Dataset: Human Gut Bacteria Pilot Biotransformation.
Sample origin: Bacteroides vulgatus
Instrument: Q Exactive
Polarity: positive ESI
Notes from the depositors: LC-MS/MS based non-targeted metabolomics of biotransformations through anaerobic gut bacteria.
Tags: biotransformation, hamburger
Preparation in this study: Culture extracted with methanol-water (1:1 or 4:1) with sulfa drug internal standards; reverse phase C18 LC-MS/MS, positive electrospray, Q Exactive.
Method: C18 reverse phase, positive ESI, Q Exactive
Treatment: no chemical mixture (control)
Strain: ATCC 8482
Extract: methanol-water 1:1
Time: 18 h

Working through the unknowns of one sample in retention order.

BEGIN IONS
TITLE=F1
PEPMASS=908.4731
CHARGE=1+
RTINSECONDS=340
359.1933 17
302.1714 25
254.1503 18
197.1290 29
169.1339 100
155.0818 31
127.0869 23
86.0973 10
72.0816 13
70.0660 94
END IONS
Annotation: Fragments with one fitting formula: 169.1339 C9H17N2O+, 155.0818 C7H11N2O2+, 127.0869 C6H11N2O+, 86.0973 C5H12N+, 72.0816 C4H10N+, 70.0660 C4H8N+. Possible markers: 70.0660 (proline immonium).

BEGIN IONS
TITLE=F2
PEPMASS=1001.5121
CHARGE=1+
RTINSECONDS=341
337.2240 20
252.1349 11 C12H18N3O3+
233.1286 15 C13H17N2O2+
230.1141 29 C9H16N3O4+
217.1346 11 C13H17N2O+
183.1497 41 C10H19N2O+
155.0818 40 C7H11N2O2+
136.0760 23 C8H10NO+
120.0813 24 C8H10N+
70.0660 100 C4H8N+
END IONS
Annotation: Tentatively CCC(C)C(NC(=O)C1CCCN1C(=O)CNC(=O)C1CCCN1C(=O)C(Cc1ccccc1)NC(=O)C1CCCN1C(=O)C(N)Cc1ccc(O)cc1)C(=O)N1CCCC1C(=O)NC(CC(N)=O)C(=O)O or a related isomer (C50H68N10O12, [M+H]+). (p = 0.51).
Ranked candidates for C50H68N10O12 [M+H]+: CCC(C)C(NC(=O)C1CCCN1C(=O)CNC(=O)C1CCCN1C(=O)C(Cc1ccccc1)NC(=O)C1CCCN1C(=O)C(N)Cc1ccc(O)cc1)C(=O)N1CCCC1C(=O)NC(CC(N)=O)C(=O)O (0.41); something else (0.59)

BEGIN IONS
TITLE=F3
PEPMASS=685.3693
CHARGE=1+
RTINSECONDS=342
247.1196 6 C12H15N4O2+
229.1549 31 C11H21N2O3+
217.1350 6 C13H17N2O+
183.1501 5 C10H19N2O+
128.0826 9 C5H10N3O+
116.0716 7 C5H10NO2+
86.0972 16 C5H12N+
86.0611 6 C4H8NO+
72.0819 7 C4H10N+
70.0660 100 C4H8N+
END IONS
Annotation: Tentative composition C33H49N8O8+. (p = 0.62)

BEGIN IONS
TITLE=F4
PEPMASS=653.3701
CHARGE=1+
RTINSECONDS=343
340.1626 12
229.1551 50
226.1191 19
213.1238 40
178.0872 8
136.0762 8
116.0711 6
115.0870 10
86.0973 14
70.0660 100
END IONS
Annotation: Fragments with one fitting formula: 136.0762 C8H10NO+, 116.0711 C5H10NO2+, 115.0870 C5H11N2O+, 86.0973 C5H12N+, 70.0660 C4H8N+. Possible markers: 70.0660 (proline immonium).

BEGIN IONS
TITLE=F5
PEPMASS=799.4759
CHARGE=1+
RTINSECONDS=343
342.1809 13
245.1293 26 C14H17N2O2+
217.1342 35 C13H17N2O+
147.0768 33 C5H11N2O3+
126.0554 22 C6H8NO2+
120.0813 50 C8H10N+
98.0607 23 C5H8NO+
86.0971 16 C5H12N+
72.0816 13 C4H10N+
70.0660 100 C4H8N+
END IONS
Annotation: Tentative composition C40H63N8O9+. A better scan would help confirm this. (p = 0.71)

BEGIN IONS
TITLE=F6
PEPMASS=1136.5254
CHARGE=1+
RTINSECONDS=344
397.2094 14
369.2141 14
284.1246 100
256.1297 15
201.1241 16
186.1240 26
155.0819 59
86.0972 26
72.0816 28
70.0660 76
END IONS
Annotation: Fragments with one fitting formula: 155.0819 C7H11N2O2+, 86.0972 C5H12N+, 72.0816 C4H10N+, 70.0660 C4H8N+. Possible markers: 86.0972 (leucine or isoleucine immonium), 70.0660 (proline immonium).

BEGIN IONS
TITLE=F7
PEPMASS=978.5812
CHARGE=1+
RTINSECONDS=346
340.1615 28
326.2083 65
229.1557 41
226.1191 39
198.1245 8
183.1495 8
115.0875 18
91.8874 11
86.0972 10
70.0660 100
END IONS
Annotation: Fragments with one fitting formula: 115.0875 C5H11N2O+, 86.0972 C5H12N+, 70.0660 C4H8N+. Possible markers: 70.0660 (proline immonium).

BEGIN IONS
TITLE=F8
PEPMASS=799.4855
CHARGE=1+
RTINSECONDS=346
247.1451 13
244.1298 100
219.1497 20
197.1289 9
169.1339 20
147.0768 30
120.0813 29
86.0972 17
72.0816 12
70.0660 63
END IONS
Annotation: Fragments with one fitting formula: 169.1339 C9H17N2O+, 147.0768 C5H11N2O3+, 120.0813 C8H10N+, 86.0972 C5H12N+, 72.0816 C4H10N+, 70.0660 C4H8N+. Possible markers: 120.0813 (phenylalanine immonium), 86.0972 (leucine or isoleucine immonium), 70.0660 (proline immonium).
